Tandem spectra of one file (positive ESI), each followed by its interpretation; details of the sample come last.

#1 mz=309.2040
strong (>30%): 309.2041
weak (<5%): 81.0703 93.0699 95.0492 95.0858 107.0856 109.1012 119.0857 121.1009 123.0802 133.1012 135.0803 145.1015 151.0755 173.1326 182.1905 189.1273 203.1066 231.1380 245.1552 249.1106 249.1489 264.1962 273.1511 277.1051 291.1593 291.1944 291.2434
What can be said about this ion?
Precursor loses H2O to 291.1944. By mass alone: 135.0803 C9H11O+, 123.0802 C8H11O+, 121.1009 C9H13+, 109.1012 C8H13+, 107.0856 C8H11+, 95.0858 C7H11+, 95.0492 C6H7O+, 93.0699 C7H9+, 81.0703 C6H9+. No formula scored well. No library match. Retention time: 7.4 min.

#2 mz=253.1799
strong (>30%): 119.0856 [C9H11+] 123.0807 [C8H11O+] 133.1013 [C10H13+] 147.1169 [C11H15+] 157.1014 [C12H13+ (loss of C3H12O3)] 159.1171 [C12H15+ (loss of C3H10O3)] 173.1327 [C13H17+ (loss of C2H8O3)] 199.1482 [C15H19+ (loss of 3 H2O)] 207.1384 [C13H19O2+ (loss of C2H6O)] 217.1589 [C15H21O+ (loss of 2 H2O)] 235.1331 235.1695 [C15H23O2+ (loss of H2O)]
medium (5-30%): 81.0702 [C6H9+] 93.0702 [C7H9+] 95.0856 [C7H11+] 105.0700 [C8H9+] 107.0857 [C8H11+] 109.1013 [C8H13+] 121.0648 [C8H9O+] 121.1014 [C9H13+] 143.0857 161.0962 161.1328 [C12H17+ (loss of C3H8O3)] 175.1122 [C12H15O+ (loss of C3H10O2)] 179.1431 [C12H19O+ (loss of C3H6O2)] 189.1284 [C13H17O+ (loss of C2H8O2)] 197.0814 217.1239
What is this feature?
C15H25O3+; most likely C15H24O3 as [M+H]+. No structure assigned. Retention time: 7.5 min.

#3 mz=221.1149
strong (>30%): 145.1014 [C11H13+ (loss of H5NaO3)] 163.1120 [C11H15O+ (loss of H3NaO2)] 221.1154 [C11H18NaO3+ precursor]
medium (5-30%): 90.9768 93.0700 [C7H9+] 95.0493 [C6H7O+] 105.0337 [C7H5O+] 105.0699 [C8H9+] 107.0857 [C8H11+] 119.0857 [C9H11+] 121.1012 [C9H13+] 123.0805 [C8H11O+ (loss of C3H7NaO2)] 133.1010 [C10H13+ (loss of CH5NaO3)] 161.0961 [C11H13O+ (loss of H5NaO2)] 161.1329 163.0759 175.1124 185.1330 203.1432
weak (<5%): 81.0701 95.0857 [C7H11+] 109.0650 [C7H9O+] 117.0704 143.0855 [C11H11+ (loss of H7NaO3)] 147.1170 [C11H15+ (loss of H3NaO3)] 159.1171 175.1485 203.1069
Best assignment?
C11H18NaO3+; most likely C11H18O3 as [M+Na]+. No structure assigned. Retention time: 7.7 min.

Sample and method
Mass spectrometer: Q Exactive
Run type: blank
Data set: Moorea2021 Diel PearlJam Recharge
